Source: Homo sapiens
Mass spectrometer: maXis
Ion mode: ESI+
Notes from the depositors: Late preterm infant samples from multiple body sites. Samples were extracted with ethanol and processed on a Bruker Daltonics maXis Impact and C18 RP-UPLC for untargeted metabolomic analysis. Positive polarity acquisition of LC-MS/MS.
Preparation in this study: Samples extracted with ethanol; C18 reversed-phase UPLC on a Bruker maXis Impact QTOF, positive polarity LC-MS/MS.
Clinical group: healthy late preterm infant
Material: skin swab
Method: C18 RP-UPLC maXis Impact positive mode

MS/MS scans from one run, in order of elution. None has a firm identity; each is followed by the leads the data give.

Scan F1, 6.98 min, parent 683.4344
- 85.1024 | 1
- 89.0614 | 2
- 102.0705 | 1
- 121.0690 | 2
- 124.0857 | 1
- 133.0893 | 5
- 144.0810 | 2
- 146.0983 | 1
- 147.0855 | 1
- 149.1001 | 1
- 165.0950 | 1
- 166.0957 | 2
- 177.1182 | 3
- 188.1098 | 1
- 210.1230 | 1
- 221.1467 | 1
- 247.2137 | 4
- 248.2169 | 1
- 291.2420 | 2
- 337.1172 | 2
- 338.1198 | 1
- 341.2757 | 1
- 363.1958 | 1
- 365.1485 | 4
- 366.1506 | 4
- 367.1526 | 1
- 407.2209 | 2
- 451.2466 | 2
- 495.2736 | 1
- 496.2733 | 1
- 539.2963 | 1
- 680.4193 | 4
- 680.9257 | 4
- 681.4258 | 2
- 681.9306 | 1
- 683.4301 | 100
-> Tentative composition C35H64NaO11+. This scan alone may not settle the call.

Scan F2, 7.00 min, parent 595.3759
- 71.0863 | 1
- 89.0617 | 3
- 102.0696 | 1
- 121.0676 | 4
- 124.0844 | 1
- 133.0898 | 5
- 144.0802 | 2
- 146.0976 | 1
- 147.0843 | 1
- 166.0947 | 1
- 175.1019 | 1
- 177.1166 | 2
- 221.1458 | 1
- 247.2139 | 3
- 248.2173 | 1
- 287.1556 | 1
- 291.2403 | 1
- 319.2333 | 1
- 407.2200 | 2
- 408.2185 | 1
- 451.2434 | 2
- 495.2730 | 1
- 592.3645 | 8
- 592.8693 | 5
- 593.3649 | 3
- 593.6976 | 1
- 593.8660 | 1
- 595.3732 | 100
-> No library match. No confident formula. Small ions: 89.0617 C4H9O2+, 71.0863 C5H11+. Possible markers: 89.0617 (polyethylene glycol unit).

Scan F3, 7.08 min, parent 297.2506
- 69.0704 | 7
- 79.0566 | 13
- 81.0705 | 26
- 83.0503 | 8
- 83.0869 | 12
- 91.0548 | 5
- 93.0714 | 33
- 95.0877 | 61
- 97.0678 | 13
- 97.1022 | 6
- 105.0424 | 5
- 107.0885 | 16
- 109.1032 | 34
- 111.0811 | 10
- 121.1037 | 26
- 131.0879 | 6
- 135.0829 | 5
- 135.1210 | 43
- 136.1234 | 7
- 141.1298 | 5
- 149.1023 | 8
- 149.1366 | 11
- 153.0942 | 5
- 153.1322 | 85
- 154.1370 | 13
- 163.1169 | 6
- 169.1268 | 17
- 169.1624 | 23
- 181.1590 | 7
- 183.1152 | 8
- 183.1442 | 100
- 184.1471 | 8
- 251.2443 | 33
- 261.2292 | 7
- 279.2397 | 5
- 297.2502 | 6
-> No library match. No confident formula. Neutral losses: CH2O2 to 251.2443. Small ions: 97.1022 C7H13+, 93.0714 C7H9+, 83.0869 C6H11+, 81.0705 C6H9+, 69.0704 C5H9+.

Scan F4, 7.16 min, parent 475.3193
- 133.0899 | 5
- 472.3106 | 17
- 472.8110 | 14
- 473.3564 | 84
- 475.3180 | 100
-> Tentative composition C27H43N2O5+. The call may need more than this one scan.

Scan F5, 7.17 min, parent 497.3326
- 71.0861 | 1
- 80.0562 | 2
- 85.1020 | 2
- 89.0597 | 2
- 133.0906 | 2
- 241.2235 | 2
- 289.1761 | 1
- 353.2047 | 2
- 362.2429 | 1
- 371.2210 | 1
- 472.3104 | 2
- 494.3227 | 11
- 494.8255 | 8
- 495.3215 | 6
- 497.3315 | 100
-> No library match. No confident formula. Small ions: 89.0597 C4H9O2+, 85.1020 C6H13+, 71.0861 C5H11+.

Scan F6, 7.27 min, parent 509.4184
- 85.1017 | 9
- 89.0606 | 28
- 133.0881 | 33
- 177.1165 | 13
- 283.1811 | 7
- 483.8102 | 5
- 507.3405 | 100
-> Tentative composition C26H57N2O7+. Another ion of the same compound would help confirm this.

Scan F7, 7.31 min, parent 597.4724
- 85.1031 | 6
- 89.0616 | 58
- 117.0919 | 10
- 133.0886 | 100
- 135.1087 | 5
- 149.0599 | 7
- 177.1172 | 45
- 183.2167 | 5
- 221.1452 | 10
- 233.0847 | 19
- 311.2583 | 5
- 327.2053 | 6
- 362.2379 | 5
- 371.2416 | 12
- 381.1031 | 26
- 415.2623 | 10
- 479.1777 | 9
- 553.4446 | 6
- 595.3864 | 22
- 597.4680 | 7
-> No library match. No confident formula. Small ions: 89.0616 C4H9O2+, 85.1031 C6H13+. Possible markers: 89.0616 (polyethylene glycol unit).

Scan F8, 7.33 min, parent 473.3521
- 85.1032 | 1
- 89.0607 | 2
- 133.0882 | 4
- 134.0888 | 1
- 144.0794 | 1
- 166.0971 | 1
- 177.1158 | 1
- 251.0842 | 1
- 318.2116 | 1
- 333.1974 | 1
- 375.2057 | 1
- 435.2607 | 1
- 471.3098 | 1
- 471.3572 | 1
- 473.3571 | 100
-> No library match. No confident formula. Small ions: 89.0607 C4H9O2+, 85.1032 C6H13+. Possible markers: 89.0607 (polyethylene glycol unit).

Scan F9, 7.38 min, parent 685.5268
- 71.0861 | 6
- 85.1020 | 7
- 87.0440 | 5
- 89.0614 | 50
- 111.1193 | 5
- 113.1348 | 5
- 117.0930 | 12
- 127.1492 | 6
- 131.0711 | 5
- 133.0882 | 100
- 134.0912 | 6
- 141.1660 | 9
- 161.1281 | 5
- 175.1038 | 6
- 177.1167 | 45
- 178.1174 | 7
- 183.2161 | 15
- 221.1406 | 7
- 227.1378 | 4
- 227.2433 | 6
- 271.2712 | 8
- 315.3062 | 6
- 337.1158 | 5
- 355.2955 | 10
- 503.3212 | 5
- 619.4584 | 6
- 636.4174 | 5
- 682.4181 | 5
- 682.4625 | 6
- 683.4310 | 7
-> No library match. No confident formula. Small ions: 127.1492 C9H19+, 117.0930 C6H13O2+, 89.0614 C4H9O2+, 85.1020 C6H13+, 71.0861 C5H11+. Possible markers: 89.0614 (polyethylene glycol unit).

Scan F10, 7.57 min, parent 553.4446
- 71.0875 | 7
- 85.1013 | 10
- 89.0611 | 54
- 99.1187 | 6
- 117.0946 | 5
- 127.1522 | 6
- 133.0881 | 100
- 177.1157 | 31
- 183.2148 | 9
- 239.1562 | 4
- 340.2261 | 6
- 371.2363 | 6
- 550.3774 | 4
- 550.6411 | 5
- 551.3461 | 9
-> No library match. No confident formula. Small ions: 99.1187 C7H15+, 89.0611 C4H9O2+, 85.1013 C6H13+, 71.0875 C5H11+. Possible markers: 89.0611 (polyethylene glycol unit).

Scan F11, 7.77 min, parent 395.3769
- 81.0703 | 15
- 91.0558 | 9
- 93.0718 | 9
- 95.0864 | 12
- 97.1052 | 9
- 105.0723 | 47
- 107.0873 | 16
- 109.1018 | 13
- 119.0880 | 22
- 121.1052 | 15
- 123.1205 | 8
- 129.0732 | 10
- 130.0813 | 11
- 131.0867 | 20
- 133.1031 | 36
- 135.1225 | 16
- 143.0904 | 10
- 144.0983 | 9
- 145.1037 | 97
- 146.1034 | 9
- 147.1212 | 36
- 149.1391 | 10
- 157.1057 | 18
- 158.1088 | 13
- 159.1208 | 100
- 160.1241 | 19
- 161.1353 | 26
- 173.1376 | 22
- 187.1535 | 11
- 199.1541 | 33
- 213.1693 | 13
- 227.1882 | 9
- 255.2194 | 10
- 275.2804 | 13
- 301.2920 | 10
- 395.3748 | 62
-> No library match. No confident formula. Small ions: 149.1391 C5H17N4O+, 107.0873 C8H11+, 95.0864 C7H11+, 93.0718 C7H9+.

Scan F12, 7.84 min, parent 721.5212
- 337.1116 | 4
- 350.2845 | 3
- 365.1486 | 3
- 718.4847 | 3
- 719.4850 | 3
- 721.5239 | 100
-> Tentative composition C40H74NaO9+. Another ion of the same compound would help confirm this.

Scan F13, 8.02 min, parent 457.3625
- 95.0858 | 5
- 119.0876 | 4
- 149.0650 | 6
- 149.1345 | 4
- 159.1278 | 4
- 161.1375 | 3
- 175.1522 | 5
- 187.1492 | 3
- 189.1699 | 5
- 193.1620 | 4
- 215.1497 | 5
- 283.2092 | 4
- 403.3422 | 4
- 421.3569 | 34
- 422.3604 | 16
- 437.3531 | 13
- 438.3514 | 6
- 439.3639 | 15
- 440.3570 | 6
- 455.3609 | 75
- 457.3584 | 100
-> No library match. No confident formula. Neutral losses: HF to 437.3531. Small ions: 149.1345 C11H17+.

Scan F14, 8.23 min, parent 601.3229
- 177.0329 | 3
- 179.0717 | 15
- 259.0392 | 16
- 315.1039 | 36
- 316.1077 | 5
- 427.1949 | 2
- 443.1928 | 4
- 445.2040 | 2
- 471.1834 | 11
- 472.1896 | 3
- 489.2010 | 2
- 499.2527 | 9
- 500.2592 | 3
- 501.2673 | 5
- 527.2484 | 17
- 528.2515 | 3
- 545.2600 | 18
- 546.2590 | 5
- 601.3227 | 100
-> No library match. Candidate ion formulas, none certain: C30H49O12+ 0.25. Neutral losses: C4H8 to 545.2600.

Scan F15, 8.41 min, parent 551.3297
- 449.2586 | 5
- 451.2729 | 6
- 477.2539 | 11 (C29H34FN2O3+ loss of C4H10O)
- 495.2642 | 9 (C29H36FN2O4+ loss of C4H8)
- 549.3456 | 7
- 551.3296 | 100 (C33H44FN2O4+ precursor)
-> C33H44FN2O4+; most likely C33H43FN2O4 as [M+H]+. No structure assigned. This scan alone may not settle the call. (p = 0.70).
Structure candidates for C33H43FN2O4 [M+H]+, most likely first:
- Cc1nc2c(cc(C3CCC(C)(C)CC3)n2C)c(-c2cc(F)c3c(c2C)CCCO3)c1C(OC(C)(C)C)C(=O)O 27%
- not listed 73%

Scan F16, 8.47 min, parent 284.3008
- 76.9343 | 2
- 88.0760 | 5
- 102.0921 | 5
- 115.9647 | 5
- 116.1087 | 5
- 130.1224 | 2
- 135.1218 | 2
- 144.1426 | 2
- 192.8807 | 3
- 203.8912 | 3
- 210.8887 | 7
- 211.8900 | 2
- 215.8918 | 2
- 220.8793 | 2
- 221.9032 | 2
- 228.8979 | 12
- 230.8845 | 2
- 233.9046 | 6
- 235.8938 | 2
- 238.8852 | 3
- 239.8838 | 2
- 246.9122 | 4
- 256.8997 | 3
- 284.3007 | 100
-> Likely inorganic or metal-containing ion. (p = 0.80)
